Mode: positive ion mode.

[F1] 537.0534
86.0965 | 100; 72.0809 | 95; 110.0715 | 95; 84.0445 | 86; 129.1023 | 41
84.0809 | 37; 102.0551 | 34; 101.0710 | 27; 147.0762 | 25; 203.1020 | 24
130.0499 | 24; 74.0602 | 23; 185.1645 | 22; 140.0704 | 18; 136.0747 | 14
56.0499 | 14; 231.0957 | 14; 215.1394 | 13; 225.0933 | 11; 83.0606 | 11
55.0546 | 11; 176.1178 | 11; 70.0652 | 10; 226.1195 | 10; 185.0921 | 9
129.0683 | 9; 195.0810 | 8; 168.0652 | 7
Fragments with one fitting formula: 147.0762 C5H11N2O3+, 140.0704 C7H10NO2+, 130.0499 C5H8NO3+, 129.1023 C6H13N2O+, 110.0715 C5H8N3+, 102.0551 C4H8NO2+, 101.0710 C4H9N2O+, 86.0965 C5H12N+, 84.0809 C5H10N+, 84.0445 C4H6NO+, 83.0606 C4H7N2+, 74.0602 C3H8NO+, 72.0809 C4H10N+, 70.0652 C4H8N+, 56.0499 C3H6N+, 55.0546 C4H7+. Commonly read as 110.0715 (histidine immonium), 86.0965 (leucine or isoleucine immonium), 84.0809 (lysine or pipecolate immonium), though other structures fit. The spectrum may be mixed. Eluted at 5.4 min. Energy setting: 32.

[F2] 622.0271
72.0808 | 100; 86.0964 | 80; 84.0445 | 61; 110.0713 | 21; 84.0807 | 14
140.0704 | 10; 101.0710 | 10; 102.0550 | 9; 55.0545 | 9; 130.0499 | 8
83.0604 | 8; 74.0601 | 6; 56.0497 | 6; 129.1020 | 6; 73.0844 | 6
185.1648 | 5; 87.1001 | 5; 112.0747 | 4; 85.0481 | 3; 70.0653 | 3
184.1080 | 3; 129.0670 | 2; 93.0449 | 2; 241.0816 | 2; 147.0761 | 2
Fragments with one fitting formula: 140.0704 C7H10NO2+, 130.0499 C5H8NO3+, 129.1020 C6H13N2O+, 110.0713 C5H8N3+, 102.0550 C4H8NO2+, 101.0710 C4H9N2O+, 86.0964 C5H12N+, 84.0807 C5H10N+, 84.0445 C4H6NO+, 83.0604 C4H7N2+, 74.0601 C3H8NO+, 72.0808 C4H10N+, 56.0497 C3H6N+, 55.0545 C4H7+. Commonly read as 110.0713 (histidine immonium), 86.0964 (leucine or isoleucine immonium), 84.0445 (glutamate or glutamine fragment), though other structures fit. The spectrum may be mixed. Eluted at 5.4 min. Energy setting: 32.

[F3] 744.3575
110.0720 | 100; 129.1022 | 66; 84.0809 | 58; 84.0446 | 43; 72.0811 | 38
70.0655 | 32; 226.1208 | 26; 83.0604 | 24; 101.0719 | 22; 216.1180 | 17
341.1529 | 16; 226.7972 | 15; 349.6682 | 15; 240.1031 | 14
Fragments with one fitting formula: 129.1022 C6H13N2O+, 84.0809 C5H10N+, 84.0446 C4H6NO+, 83.0604 C4H7N2+, 72.0811 C4H10N+, 70.0655 C4H8N+. Commonly read as 84.0809 (lysine or pipecolate immonium), 84.0446 (glutamate or glutamine fragment), 70.0655 (proline immonium), though other structures fit. The spectrum may be mixed. Eluted at 5.4 min. Energy setting: 32.

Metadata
MS platform: Thermo Q Exactive HF-X Orbitrap
Run type: pooled QC
Sample metadata: chromatography: Reversed phase; Acquity UPLC HSS T3 C18 (100 x 2.1mm, 1.8um); material: Seminal plasma
Dataset: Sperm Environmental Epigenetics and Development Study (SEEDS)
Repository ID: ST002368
